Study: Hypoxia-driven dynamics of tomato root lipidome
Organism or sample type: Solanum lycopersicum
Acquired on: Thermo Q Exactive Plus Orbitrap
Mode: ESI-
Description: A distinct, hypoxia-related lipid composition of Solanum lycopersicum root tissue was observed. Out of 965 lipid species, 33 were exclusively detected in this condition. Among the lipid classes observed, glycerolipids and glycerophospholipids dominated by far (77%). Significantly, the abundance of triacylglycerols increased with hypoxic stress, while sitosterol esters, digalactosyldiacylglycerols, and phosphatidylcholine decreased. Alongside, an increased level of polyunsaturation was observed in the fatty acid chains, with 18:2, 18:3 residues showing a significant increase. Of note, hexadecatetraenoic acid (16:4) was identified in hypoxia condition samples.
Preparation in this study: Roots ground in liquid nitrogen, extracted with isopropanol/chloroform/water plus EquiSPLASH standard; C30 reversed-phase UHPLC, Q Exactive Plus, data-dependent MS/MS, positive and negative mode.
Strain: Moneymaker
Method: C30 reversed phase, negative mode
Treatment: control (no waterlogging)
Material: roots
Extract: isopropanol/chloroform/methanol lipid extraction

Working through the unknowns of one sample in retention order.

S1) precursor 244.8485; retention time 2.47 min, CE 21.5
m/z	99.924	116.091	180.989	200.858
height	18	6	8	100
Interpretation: Likely inorganic or metal-containing ion. This scan alone may not settle the call. Confidence 0.78.

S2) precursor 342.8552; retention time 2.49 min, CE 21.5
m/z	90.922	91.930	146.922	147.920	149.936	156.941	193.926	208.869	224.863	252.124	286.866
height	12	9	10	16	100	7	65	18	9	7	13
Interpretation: Likely inorganic or metal-containing ion. Confidence 0.80.

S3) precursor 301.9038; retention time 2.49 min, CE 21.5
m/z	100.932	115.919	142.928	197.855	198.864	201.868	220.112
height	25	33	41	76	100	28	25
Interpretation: Likely inorganic or metal-containing ion. Confidence 0.80.

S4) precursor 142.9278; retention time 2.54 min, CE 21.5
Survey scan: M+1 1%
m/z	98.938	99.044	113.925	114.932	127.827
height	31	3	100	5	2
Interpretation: Likely inorganic or metal-containing ion. This scan alone may not settle the call. Confidence 0.78.

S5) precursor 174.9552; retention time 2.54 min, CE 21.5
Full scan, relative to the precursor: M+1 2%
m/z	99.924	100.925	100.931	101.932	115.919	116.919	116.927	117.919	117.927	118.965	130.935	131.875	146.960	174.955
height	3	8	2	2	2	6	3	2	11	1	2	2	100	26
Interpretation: Likely inorganic or metal-containing ion. Confidence 0.80.

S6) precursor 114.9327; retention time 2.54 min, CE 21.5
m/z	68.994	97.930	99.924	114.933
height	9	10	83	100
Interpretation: Likely inorganic or metal-containing ion. This scan alone may not settle the call. Confidence 0.78.

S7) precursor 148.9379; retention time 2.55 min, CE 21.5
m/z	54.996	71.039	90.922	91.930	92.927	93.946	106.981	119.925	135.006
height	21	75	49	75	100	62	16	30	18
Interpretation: Likely inorganic or metal-containing ion. Confidence 0.80. The spectrum may be mixed.

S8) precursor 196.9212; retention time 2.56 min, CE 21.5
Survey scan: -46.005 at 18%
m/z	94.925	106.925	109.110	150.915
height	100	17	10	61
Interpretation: Likely inorganic or metal-containing ion. This scan alone may not settle the call. Confidence 0.78.

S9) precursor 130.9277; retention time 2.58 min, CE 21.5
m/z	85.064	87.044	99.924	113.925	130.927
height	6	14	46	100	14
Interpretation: Likely inorganic or metal-containing ion. Confidence 0.80.

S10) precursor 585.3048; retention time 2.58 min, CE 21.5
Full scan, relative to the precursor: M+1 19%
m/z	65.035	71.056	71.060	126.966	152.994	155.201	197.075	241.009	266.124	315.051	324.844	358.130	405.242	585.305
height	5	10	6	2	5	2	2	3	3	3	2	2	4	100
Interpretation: The ion is C26H50O12P-. This scan alone may not settle the call.

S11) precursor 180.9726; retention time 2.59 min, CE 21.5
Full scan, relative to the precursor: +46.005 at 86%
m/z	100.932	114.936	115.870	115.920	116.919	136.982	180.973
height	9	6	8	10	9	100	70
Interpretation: Likely inorganic or metal-containing ion. Confidence 0.80.

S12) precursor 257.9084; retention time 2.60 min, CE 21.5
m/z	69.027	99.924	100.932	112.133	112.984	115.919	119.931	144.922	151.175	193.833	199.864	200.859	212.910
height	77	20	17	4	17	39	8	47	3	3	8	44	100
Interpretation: Likely inorganic or metal-containing ion. Confidence 0.80.

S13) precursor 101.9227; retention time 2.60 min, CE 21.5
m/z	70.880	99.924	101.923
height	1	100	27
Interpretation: Likely inorganic or metal-containing ion. This scan alone may not settle the call. Confidence 0.78. The spectrum may be mixed.

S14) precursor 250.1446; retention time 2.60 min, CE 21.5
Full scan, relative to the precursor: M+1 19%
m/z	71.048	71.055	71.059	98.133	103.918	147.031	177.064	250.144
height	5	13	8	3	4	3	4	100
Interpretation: Likely inorganic or metal-containing ion. This scan alone may not settle the call. Confidence 0.78.

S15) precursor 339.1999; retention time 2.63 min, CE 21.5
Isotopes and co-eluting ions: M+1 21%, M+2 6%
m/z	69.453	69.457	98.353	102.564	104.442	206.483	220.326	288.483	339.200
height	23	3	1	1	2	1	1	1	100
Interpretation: Tentative composition C19H31O3S-. This scan alone may not settle the call.

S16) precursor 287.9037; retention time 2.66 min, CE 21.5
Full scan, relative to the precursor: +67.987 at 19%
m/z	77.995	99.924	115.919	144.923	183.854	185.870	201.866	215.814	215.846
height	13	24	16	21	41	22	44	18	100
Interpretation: Likely inorganic or metal-containing ion. Confidence 0.80.
